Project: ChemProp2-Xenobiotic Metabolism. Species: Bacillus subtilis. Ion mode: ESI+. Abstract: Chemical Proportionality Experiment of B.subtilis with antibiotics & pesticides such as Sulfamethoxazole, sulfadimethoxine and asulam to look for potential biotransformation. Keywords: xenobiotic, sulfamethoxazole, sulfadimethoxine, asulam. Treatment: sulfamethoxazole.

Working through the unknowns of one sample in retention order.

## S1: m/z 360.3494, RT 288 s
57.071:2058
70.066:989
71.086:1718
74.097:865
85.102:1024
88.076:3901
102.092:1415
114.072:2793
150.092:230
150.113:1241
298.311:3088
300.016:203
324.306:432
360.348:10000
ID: Small ions: 150.113 C6H16NO3+, 102.092 C5H12NO+, 88.076 C4H10NO+, 85.102 C6H13+.

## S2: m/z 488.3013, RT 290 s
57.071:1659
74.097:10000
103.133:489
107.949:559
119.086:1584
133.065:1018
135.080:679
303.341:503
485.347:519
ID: Tentative composition C28H42NO6+. A better scan would help confirm this.

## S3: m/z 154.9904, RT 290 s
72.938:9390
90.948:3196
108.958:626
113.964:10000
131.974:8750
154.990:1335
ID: Likely inorganic or metal-containing ion.

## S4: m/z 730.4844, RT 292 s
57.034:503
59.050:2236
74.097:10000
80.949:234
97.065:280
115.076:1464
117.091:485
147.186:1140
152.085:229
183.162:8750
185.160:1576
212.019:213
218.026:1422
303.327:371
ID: Small ions: 115.076 C6H11O2+, 74.097 C4H12N+.

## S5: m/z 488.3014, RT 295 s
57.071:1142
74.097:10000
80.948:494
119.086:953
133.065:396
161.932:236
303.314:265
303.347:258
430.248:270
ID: Tentative composition C28H42NO6+. A better scan would help confirm this.

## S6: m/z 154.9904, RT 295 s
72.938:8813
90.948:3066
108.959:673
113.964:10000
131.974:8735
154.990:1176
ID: Likely inorganic or metal-containing ion.

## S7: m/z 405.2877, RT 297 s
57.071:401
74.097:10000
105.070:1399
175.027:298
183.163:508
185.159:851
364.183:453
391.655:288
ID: Small ions: 105.070 C8H9+, 74.097 C4H12N+.

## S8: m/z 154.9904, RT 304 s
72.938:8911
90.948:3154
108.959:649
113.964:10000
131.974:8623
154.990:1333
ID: Likely inorganic or metal-containing ion.

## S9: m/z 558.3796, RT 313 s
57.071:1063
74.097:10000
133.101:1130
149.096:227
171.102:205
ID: Tentative formulas, best first: C33H52NO6+ 0.84. Assuming C33H52NO6+: fragment formulas: 133.101 C10H13+, 74.097 C4H12N+, 57.071 C4H9+.

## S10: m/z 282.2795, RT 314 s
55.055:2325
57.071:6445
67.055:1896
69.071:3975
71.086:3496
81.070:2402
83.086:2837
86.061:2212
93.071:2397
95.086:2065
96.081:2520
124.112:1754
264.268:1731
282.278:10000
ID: Small ions: 96.081 C6H10N+, 86.061 C4H8NO+, 83.086 C6H11+, 81.070 C6H9+, 71.086 C5H11+.

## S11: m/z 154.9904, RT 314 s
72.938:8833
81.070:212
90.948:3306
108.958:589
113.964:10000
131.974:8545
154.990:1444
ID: Likely inorganic or metal-containing ion.

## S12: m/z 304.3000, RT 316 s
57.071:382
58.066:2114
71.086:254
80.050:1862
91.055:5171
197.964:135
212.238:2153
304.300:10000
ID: Main product ions: 212.238 C14H30N+, 91.055 C7H7+, 58.066 C3H8N+. Tentatively Benzododecinium, CCCCCCCCCCCC[N+](C)(C)Cc1ccccc1 or a related isomer (C21H38N, [M]+).
Structure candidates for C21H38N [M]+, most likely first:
- Benzododecinium, CCCCCCCCCCCC[N+](C)(C)Cc1ccccc1 0.70
- Cetylpyridinium, CCCCCCCCCCCCCCCC[n+]1ccccc1 0.06
- something else 0.24

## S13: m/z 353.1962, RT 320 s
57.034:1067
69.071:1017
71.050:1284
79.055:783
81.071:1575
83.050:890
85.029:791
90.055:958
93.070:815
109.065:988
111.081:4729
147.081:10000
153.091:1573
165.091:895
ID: Fragment formulas: 153.091 C9H13O2+, 147.081 C10H11O+, 111.081 C7H11O+, 81.071 C6H9+, 71.050 C4H7O+, 57.034 C3H5O+. Likely formula C19H28O6 ([M+H]+, ion C19H29O6+).

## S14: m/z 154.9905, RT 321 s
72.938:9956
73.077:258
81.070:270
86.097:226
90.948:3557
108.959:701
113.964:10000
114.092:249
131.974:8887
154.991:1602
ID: Likely inorganic or metal-containing ion.

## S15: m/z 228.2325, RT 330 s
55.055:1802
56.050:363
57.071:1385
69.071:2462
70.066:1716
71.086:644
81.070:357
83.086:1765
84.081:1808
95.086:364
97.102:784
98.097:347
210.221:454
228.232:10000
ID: Peaks explained: 84.081 C5H10N+, 69.071 C5H9+, 55.055 C4H7+. Likely formula C14H29NO ([M+H]+, ion C14H30NO+).

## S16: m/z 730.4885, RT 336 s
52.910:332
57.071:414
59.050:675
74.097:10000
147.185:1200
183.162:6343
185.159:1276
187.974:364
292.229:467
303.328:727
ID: Tentative formulas, best first: C42H68NO9+ 0.30. Small ions: 74.097 C4H12N+, 59.050 C3H7O+.

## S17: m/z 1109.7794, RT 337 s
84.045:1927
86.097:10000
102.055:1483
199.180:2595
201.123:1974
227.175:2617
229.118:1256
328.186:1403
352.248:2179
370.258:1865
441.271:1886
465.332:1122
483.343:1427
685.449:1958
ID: Peaks explained: 227.175 C12H23N2O2+, 86.097 C5H12N+. Likely formula C57H101N7O13 ([M+NH4]+, ion C57H105N8O13+). Likely class: Peptidomimetics.

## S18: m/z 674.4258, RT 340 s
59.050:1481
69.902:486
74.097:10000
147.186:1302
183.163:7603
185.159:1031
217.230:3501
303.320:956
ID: Small ions: 74.097 C4H12N+, 59.050 C3H7O+.

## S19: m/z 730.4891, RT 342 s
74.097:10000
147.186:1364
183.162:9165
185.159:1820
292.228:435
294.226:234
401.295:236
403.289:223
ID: Tentative formulas, best first: C42H68NO9+ 0.53. Top candidate: [M+H]+ of C42H67NO9. Assuming C42H68NO9+: peaks explained: 292.228 C18H30NO2+, 74.097 C4H12N+.

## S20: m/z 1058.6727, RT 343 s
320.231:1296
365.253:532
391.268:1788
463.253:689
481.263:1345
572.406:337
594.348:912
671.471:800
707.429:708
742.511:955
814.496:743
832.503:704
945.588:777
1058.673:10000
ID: Assigned ions: 945.588 C47H82N6NaO12+, 365.253 C17H34N4NaO3+, 320.231 C16H31N3NaO2+. Likely formula C53H93N7O13 ([M+Na]+, ion C53H93N7NaO13+). Likely class: Peptidomimetics.
Structure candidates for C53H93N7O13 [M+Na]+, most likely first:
- Surfactin C, CC(C)CCCCCCCCCC1CC(O)=NC(CCC(=O)O)C(O)=NC(CC(C)C)C(O)=NC(CC(C)C)C(O)=NC(C(C)C)C(O)=NC(CC(=O)O)C(O)=NC(CC(C)C)C(O)=NC(CC(C)C)C(=O)O1 0.30
- CC(C)CCCCCCCCCCC1OC(=O)C(CC(C)C)NC(=O)C(CC(C)C)NC(=O)C(CC(=O)O)NC(=O)C(C(C)C)NC(=O)C(CC(C)C)NC(=O)C(CC(C)C)NC(=O)C(CCC(=O)O)NC1=O 0.10
- CCCCCCCCCCCCC1CC(=O)NC(CCC(=O)O)C(=O)NC(CC(C)C)C(=O)NC(CC(C)C)C(=O)NC(C(C)C)C(=O)NC(CC(=O)O)C(=O)NC(CC(C)C)C(=O)NC(CC(C)C)C(=O)O1 0.10
- CCC(C)CCCCCCCCC1CC(O)=NC(CCC(=O)O)C(O)=NC(CC(C)C)C(O)=NC(CC(C)C)C(O)=NC(C(C)C)C(O)=NC(CC(=O)O)C(O)=NC(CC(C)C)C(O)=NC(CC(C)C)C(=O)O1 0.06
- CCC(C)CCCCCCCCC1CC(=O)NC(CCC(=O)O)C(=O)NC(CC(C)C)C(=O)NC(CC(C)C)C(=O)NC(C(C)C)C(=O)NC(CC(=O)O)C(=O)NC(CC(C)C)C(=O)NC(C(C)CC)C(=O)O1 0.06
- something else 0.38

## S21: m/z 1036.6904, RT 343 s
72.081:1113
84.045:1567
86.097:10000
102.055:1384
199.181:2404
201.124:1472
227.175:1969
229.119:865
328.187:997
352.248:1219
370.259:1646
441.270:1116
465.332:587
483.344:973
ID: Assigned ions: 370.259 C20H36NO5+, 227.175 C12H23N2O2+, 199.181 C11H23N2O+, 86.097 C5H12N+. Likely formula C53H93N7O13 ([M+H]+, ion C53H94N7O13+). Likely class: Peptidomimetics.
Structure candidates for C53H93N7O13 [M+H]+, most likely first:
- Surfactin C, CC(C)CCCCCCCCCC1CC(O)=NC(CCC(=O)O)C(O)=NC(CC(C)C)C(O)=NC(CC(C)C)C(O)=NC(C(C)C)C(O)=NC(CC(=O)O)C(O)=NC(CC(C)C)C(O)=NC(CC(C)C)C(=O)O1 0.30
- CCCCCCCCCCCCC1CC(=O)NC(CCC(=O)O)C(=O)NC(CC(C)C)C(=O)NC(CC(C)C)C(=O)NC(C(C)C)C(=O)NC(CC(=O)O)C(=O)NC(CC(C)C)C(=O)NC(CC(C)C)C(=O)O1 0.15
- CC(C)CCCCCCCCCCC1OC(=O)C(CC(C)C)NC(=O)C(CC(C)C)NC(=O)C(CC(=O)O)NC(=O)C(C(C)C)NC(=O)C(CC(C)C)NC(=O)C(CC(C)C)NC(=O)C(CCC(=O)O)NC1=O 0.07
- CCC(C)CCCCCCCCC1CC(O)=NC(CCC(=O)O)C(O)=NC(CC(C)C)C(O)=NC(CC(C)C)C(O)=NC(C(C)C)C(O)=NC(CC(=O)O)C(O)=NC(CC(C)C)C(O)=NC(CC(C)C)C(=O)O1 0.06
- CCC(C)CCCCCCCCC1CC(=O)NC(CCC(=O)O)C(=O)NC(CC(C)C)C(=O)NC(CC(C)C)C(=O)NC(C(C)C)C(=O)NC(CC(=O)O)C(=O)NC(CC(C)C)C(=O)NC(C(C)CC)C(=O)O1 0.05
- something else 0.37

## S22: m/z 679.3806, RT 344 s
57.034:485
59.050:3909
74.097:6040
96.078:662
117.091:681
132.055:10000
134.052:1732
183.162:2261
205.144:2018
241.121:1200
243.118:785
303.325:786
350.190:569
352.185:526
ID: Small ions: 117.091 C6H13O2+, 74.097 C4H12N+.

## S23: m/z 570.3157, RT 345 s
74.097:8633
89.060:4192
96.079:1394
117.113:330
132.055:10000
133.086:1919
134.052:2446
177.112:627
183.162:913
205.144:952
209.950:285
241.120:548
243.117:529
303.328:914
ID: Small ions: 133.086 C6H13O3+, 89.060 C4H9O2+.

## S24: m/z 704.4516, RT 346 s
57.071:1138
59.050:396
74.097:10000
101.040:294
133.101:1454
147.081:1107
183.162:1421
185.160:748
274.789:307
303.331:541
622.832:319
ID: Small ions: 133.101 C10H13+, 74.097 C4H12N+.

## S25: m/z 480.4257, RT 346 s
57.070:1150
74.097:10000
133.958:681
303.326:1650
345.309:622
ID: Composition C26H58NO6+; not identified further. Likely class: Organooxygen compounds. A better scan would help confirm this.

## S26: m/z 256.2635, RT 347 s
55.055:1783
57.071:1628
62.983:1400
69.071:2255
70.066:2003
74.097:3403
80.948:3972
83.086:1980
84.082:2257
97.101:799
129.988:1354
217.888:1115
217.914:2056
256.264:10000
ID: Fragment formulas: 84.082 C5H10N+, 74.097 C4H12N+, 70.066 C4H8N+, 69.071 C5H9+. Likely formula C16H33NO ([M+H]+, ion C16H34NO+).

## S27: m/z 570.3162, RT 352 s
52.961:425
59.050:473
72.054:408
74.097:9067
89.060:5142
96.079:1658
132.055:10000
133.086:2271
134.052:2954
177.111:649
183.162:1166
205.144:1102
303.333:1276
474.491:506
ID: Small ions: 133.086 C6H13O3+, 89.060 C4H9O2+.

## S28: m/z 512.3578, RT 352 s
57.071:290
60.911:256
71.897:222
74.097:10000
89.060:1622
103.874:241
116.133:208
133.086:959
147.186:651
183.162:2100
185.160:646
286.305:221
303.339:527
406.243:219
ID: Tentative formulas, best first: C28H50NO7+ 0.41. Small ions: 133.086 C6H13O3+, 89.060 C4H9O2+, 74.097 C4H12N+.

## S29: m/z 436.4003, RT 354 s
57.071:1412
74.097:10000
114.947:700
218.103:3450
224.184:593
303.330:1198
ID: Composition C24H54NO5+; not identified further. Likely class: Organooxygen compounds. A better scan would help confirm this.
